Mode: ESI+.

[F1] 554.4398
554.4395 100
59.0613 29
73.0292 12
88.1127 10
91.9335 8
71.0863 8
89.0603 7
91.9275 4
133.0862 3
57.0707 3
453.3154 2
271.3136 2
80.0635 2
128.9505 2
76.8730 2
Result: Small ions: 89.0603 C4H9O2+, 88.1127 C5H14N+, 73.0292 C3H5O2+, 71.0863 C5H11+, 59.0613 C2H7N2+. Commonly read as 89.0603 (polyethylene glycol unit), though other structures fit. It comes off at 355 s.

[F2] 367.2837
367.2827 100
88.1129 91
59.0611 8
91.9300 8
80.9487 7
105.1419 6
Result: Small ions: 88.1129 C5H14N+, 59.0611 C2H7N2+. It comes off at 355 s.

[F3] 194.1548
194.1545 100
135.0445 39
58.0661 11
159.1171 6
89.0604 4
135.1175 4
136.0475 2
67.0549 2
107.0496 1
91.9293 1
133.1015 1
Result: Likely formula C12H19NO ([M+H]+, ion C12H20NO+). It comes off at 355 s.

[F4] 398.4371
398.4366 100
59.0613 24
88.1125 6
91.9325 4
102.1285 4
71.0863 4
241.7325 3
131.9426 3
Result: Small ions: 102.1285 C6H16N+, 88.1125 C5H14N+, 71.0863 C5H11+, 59.0613 C2H7N2+. It comes off at 356 s.

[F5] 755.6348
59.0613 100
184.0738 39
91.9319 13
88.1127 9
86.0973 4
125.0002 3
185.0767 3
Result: Small ions: 88.1127 C5H14N+, 59.0613 C2H7N2+. It comes off at 357 s.

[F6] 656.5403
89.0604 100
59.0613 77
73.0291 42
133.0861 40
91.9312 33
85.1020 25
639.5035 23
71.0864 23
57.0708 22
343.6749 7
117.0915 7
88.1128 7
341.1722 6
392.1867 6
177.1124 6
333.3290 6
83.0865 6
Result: Small ions: 89.0604 C4H9O2+, 85.1020 C6H13+, 73.0291 C3H5O2+, 71.0864 C5H11+, 59.0613 C2H7N2+. Commonly read as 89.0604 (polyethylene glycol unit), though other structures fit. It comes off at 357 s.

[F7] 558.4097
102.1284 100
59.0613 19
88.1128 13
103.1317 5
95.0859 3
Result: Small ions: 102.1284 C6H16N+, 88.1128 C5H14N+, 59.0613 C2H7N2+. It comes off at 357 s.

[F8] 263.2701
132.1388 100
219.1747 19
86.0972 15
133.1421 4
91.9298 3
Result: Fragments: 132.1388 C7H18NO+, 86.0972 C5H12N+. Ion formula probably C14H35N2O2+. Estimated probability 0.78. It comes off at 358 s.

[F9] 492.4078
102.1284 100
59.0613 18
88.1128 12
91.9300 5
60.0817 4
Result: Ion formula probably C30H54NO4+. Estimated probability 0.65. It comes off at 358 s.

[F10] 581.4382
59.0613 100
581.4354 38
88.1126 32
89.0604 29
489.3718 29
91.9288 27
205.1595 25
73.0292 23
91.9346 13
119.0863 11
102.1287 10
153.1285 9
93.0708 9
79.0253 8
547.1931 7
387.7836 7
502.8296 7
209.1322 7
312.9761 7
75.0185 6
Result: Ion formula probably C41H57O2+. This scan alone may not settle the call. Much of the strong signal is not assigned to this ion. It comes off at 358 s.

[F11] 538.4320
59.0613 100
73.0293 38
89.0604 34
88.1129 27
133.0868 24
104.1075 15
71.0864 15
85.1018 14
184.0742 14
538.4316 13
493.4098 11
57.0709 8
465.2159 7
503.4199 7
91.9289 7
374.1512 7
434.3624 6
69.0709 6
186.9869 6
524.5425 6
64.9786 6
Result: Small ions: 104.1075 C5H14NO+, 89.0604 C4H9O2+, 88.1129 C5H14N+, 73.0293 C3H5O2+, 59.0613 C2H7N2+. Commonly read as 89.0604 (polyethylene glycol unit), though other structures fit. It comes off at 360 s.

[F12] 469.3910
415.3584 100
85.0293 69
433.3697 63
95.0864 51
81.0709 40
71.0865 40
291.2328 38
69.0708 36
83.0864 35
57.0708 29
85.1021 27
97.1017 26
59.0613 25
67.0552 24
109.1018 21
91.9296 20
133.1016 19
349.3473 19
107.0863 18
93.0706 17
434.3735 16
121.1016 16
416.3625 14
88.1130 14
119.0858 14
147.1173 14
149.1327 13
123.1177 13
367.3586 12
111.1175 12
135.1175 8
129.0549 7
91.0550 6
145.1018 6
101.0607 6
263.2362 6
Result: Ion formula probably C28H53O5+. This scan alone may not settle the call. Estimated probability 0.69. It comes off at 361 s.

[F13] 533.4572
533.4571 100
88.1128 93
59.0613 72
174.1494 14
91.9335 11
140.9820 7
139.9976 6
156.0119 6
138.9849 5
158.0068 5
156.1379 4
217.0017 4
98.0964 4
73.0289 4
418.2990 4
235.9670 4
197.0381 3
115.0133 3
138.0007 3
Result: Ion formula probably C32H62NaO4+. This ion alone may not settle the call. Much of the strong signal is not assigned to this ion. It comes off at 363 s.

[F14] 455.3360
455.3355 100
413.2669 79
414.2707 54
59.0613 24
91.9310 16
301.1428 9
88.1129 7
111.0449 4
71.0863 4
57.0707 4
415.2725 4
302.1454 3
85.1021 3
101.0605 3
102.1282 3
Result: Ion formula probably C24H48NaO6+. This ion alone may not settle the call. Much of the strong signal is not assigned to this ion. It comes off at 365 s.

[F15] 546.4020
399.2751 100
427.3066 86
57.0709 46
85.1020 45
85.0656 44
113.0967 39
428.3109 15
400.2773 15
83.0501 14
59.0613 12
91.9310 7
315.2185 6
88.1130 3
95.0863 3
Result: Small ions: 85.1020 C6H13+, 59.0613 C2H7N2+, 57.0709 C4H9+. It comes off at 365 s.

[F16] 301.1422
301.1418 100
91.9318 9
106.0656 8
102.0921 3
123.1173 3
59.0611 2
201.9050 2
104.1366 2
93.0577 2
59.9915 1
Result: Small ions: 123.1173 C9H15+, 106.0656 C7H8N+, 59.0611 C2H7N2+. It comes off at 366 s.

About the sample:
Organism or sample type: Homo sapiens
Instrument: Q-Exactive
Preparation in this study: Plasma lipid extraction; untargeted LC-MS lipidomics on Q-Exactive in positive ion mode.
Clinical group: early-stage lung cancer
Method: positive mode LC-MS, Q-Exactive
Material: plasma
Data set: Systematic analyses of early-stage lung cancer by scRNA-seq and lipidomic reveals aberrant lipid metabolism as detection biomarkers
